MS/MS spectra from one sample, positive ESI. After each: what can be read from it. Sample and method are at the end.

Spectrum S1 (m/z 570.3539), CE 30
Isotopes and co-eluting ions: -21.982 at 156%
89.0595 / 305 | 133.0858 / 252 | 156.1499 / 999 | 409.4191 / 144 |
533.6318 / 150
Low-mass fragments fit 133.0858 C6H13O3+, 89.0595 C4H9O2+. No formula scored well. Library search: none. Elutes at 1.3 min.

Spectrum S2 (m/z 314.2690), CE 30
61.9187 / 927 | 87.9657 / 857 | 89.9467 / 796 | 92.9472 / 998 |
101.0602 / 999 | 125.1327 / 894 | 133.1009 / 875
Ion formula C18H36NO3+; adduct and structure open. Much of the strong signal is not assigned to this ion. The spectrum may be mixed. Elutes at 1.3 min.

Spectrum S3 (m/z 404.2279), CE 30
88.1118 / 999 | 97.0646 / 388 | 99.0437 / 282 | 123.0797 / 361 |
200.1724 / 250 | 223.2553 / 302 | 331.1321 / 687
Low-mass fragments fit 99.0437 C5H7O2+, 97.0646 C6H9O+, 88.1118 C5H14N+. No formula scored well. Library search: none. The spectrum may be mixed. Elutes at 1.4 min.

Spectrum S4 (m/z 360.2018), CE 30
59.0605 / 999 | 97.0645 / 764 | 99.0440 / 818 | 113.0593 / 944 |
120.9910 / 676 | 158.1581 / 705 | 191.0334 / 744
Ion formula C17H30NO7+; adduct and structure open. Another ion of the same compound would help confirm this. Confidence 0.93. The spectrum may be mixed. Elutes at 1.4 min.
Peaks: 191.0334: C10H7O4+ loss of C7H23NO3 | 113.0593: C6H9O2+ | 99.0440: C5H7O2+ | 97.0645: C6H9O+

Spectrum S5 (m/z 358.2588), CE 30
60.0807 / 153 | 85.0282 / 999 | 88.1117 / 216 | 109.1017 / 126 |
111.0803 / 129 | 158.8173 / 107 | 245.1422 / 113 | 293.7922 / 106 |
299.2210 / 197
Ion formula C19H36NO5+; adduct and structure open. Confidence 0.96. The spectrum may be mixed. Elutes at 1.4 min.
Peaks: 299.2210: C17H31O4+ loss of C2H5NO | 111.0803: C7H11O+ | 109.1017: C8H13+ | 88.1117: C5H14N+ | 85.0282: C4H5O2+ | 60.0807: C3H10N+

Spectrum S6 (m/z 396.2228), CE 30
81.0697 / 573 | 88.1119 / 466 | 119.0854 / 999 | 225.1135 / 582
Best ion formula, uncertain: C17H34NO9+. Another ion of the same compound would help confirm this. Confidence 0.68. The spectrum may be mixed. Elutes at 1.4 min.
Peaks: 119.0854: C9H11+ | 88.1119: C5H14N+ | 81.0697: C6H9+

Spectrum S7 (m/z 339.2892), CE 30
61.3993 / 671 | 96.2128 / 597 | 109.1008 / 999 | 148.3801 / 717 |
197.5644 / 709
Ion formula C21H39O3+; adduct and structure open. A better scan would help confirm this. Much of the strong signal is not assigned to this ion. The spectrum may be mixed. Elutes at 1.5 min.

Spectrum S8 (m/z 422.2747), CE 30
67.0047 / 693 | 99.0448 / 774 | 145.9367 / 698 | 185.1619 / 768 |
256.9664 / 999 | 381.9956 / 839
Best ion formula, uncertain: C20H40NO8+. Another ion of the same compound would help confirm this. Much of the strong signal is not assigned to this ion. The spectrum may be mixed. Elutes at 1.5 min.

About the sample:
Organism or sample type: Caenorhabditis elegans
MS platform: Thermo Orbitrap ID-X Tribrid
Medium: NGM plates with OP50, 51 mM NaCl
Time: day 1 adult
Genotype: wild type
Material: whole worms (day 1 adults)
Method: positive mode lipidomics, C18
This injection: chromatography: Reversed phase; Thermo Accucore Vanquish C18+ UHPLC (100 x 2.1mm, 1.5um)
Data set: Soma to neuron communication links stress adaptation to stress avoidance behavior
